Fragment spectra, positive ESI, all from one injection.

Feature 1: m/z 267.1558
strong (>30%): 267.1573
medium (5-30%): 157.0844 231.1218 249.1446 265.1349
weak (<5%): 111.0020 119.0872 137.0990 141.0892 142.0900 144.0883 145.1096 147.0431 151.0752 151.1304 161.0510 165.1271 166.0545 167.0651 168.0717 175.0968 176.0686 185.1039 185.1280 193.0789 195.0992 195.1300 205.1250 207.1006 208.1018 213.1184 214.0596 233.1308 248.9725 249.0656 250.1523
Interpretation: Ion formula probably C13H24NaO4+. This scan alone may not settle the call. Eluted at 144 s.

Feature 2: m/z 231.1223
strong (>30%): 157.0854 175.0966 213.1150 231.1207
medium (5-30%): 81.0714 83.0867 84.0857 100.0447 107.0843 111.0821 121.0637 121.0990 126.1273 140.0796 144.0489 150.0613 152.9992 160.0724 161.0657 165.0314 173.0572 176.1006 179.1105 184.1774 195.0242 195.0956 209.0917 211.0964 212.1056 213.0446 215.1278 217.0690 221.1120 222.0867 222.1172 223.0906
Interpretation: Low-mass fragments fit 126.1273 C8H16N+. Eluted at 145 s.

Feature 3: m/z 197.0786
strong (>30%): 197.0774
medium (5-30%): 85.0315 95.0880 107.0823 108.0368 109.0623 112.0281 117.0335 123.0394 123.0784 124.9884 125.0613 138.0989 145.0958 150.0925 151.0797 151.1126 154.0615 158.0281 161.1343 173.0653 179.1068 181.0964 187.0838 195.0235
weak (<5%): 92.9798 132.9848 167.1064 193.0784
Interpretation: Ion formula probably C8H14NaO4+. Eluted at 145 s.

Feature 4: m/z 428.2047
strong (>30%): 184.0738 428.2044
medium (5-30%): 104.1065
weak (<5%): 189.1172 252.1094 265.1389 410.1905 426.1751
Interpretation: A weak lead: LPC 9:1;O2, C17H34NO9P, [M+H]+. Eluted at 146 s.
Peak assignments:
- 104.1065: C5H14NO+
- 184.0738: C5H15NO4P+
- 428.2044: precursor

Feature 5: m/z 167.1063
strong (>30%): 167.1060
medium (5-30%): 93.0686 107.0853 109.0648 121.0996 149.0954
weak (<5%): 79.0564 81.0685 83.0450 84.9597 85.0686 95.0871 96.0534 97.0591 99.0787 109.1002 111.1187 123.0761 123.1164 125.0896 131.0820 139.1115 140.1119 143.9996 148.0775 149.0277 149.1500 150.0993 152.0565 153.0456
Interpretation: Ion formula C10H15O2+; adduct and structure open. This scan alone may not settle the call. Eluted at 146 s.
Peak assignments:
- 107.0853: C8H11+ (C2H4O2 lost)
- 109.0648: C7H9O+ (C3H6O lost)
- 109.1002: C8H13+ (C2H2O2 lost)
- 123.1164: C9H15+ (CO2 lost)
- 139.1115: C9H15O+ (CO lost)
- 149.0954: C10H13O+ (H2O lost)
- 167.1060: precursor

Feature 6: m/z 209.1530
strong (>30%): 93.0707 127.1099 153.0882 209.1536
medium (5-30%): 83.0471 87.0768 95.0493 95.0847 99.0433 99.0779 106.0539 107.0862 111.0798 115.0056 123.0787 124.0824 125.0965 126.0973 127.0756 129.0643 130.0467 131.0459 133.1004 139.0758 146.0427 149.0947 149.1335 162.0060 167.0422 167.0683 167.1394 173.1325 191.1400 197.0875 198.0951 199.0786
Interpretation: Ion formula probably C13H21O2+. Eluted at 148 s.

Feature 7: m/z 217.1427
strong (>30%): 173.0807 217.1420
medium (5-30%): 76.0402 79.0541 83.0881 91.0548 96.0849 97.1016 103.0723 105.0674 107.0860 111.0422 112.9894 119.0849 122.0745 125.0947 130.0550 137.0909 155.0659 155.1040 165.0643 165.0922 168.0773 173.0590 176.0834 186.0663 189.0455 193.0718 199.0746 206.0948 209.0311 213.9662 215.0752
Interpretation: Ion formula probably C11H21O4+. This scan alone may not settle the call. Eluted at 148 s.

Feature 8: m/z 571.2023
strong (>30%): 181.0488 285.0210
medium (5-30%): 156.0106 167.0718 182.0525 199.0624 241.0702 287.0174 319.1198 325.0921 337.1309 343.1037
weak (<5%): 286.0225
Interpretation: Ion C26H35O14+, likely [M+H]+ of C26H34O14; structure open. This scan alone may not settle the call. Eluted at 150 s.
Peak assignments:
- 181.0488: C9H9O4+
- 241.0702: C11H13O6+
- 325.0921: C15H17O8+

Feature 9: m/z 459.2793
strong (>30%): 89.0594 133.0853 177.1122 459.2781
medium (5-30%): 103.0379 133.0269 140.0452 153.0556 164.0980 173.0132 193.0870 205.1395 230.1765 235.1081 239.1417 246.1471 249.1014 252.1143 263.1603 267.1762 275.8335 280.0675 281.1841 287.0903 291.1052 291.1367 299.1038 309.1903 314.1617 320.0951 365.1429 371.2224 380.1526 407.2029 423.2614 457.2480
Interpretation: [M+H]+ of C20H42O11; best candidate, uncertain: decaethylene glycol, OCCOCCOCCOCCOCCOCCOCCOCCOCCOCCO. Class: Organooxygen compounds. Eluted at 152 s.
Possible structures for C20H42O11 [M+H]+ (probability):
- decaethylene glycol, OCCOCCOCCOCCOCCOCCOCCOCCOCCOCCO, p=0.53
- something else, p=0.47
Peak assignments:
- 89.0594: C4H9O2+
- 103.0379: C4H7O3+
- 133.0853: C6H13O3+
- 177.1122: C8H17O4+
- 239.1417: C17H19O+
- 309.1903: C14H29O7+
- 459.2781: precursor

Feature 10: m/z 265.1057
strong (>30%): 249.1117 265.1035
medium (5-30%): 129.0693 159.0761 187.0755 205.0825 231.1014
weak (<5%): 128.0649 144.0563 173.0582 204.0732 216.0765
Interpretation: Ion formula probably C14H17O5+. This scan alone may not settle the call. Eluted at 153 s.

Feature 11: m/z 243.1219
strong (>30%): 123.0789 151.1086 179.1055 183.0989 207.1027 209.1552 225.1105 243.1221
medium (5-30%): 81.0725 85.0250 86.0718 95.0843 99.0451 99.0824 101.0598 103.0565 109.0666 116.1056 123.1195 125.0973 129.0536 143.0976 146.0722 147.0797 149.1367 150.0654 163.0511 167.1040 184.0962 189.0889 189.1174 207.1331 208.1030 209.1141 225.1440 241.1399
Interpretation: Ion formula probably C12H19O5+. This ion alone may not settle the call. Eluted at 154 s.

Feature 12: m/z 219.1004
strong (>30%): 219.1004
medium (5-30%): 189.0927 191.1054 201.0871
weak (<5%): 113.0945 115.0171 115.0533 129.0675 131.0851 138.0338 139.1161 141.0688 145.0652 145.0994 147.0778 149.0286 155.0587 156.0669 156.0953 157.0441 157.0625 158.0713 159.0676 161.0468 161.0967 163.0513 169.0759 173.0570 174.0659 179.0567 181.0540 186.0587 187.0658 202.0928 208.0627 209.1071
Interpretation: Ion formula C13H15O3+; adduct and structure open. This scan alone may not settle the call. Eluted at 154 s.

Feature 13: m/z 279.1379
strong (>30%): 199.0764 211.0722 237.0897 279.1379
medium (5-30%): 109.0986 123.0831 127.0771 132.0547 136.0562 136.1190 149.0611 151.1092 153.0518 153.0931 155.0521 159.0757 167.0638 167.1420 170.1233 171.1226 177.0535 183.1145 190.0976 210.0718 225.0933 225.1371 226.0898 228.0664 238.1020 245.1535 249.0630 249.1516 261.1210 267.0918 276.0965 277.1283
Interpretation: Ion formula probably C19H19O2+. Some main peaks are unassigned, so the spectrum may be mixed. Eluted at 154 s.

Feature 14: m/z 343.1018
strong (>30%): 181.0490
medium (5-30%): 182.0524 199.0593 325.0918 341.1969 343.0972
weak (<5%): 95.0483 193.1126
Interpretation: Ion formula probably C15H19O9+. Eluted at 155 s.
Peak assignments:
- 95.0483: C6H7O+
- 181.0490: C9H9O4+
- 199.0593: C9H11O5+
- 325.0918: C15H17O8+ (H2O lost)

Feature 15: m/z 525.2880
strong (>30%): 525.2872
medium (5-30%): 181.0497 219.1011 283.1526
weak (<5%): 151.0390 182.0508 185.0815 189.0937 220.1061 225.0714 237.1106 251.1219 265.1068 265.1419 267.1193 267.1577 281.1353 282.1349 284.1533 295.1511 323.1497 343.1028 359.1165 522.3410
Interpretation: Likely undecaethylene glycol, OCCOCCOCCOCCOCCOCCOCCOCCOCCOCCOCCO (C22H46O12, [M+Na]+). This ion alone may not settle the call. Eluted at 156 s.
Peak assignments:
- 151.0390: C8H7O3+
- 181.0497: C9H9O4+
- 185.0815: C9H13O4+
- 219.1011: C13H15O3+
- 237.1106: C13H17O4+
- 265.1068: C14H17O5+
- 265.1419: C15H21O4+
- 267.1577: C15H23O4+
- 283.1526: C15H23O5+
- 525.2872: precursor

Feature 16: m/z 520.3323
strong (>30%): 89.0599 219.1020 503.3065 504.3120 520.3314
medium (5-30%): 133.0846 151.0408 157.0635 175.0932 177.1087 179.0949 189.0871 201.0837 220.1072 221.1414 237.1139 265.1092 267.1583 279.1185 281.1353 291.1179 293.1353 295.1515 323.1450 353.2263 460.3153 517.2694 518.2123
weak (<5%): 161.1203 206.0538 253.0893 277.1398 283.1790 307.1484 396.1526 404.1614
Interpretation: Likely undecaethylene glycol, OCCOCCOCCOCCOCCOCCOCCOCCOCCOCCOCCO (C22H46O12, [M+NH4]+). This scan alone may not settle the call. Eluted at 156 s.
Possible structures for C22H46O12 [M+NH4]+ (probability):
- undecaethylene glycol, OCCOCCOCCOCCOCCOCCOCCOCCOCCOCCOCCO, p=0.79
- something else, p=0.21
Peak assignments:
- 89.0599: C4H9O2+ (*CCOCCO)
- 219.1020: C13H15O3+
- 221.1414: C13H19NO2+•
- 267.1583: C15H23O4+
- 503.3065: C22H47O12+ (NH3 lost)
- 520.3314: precursor
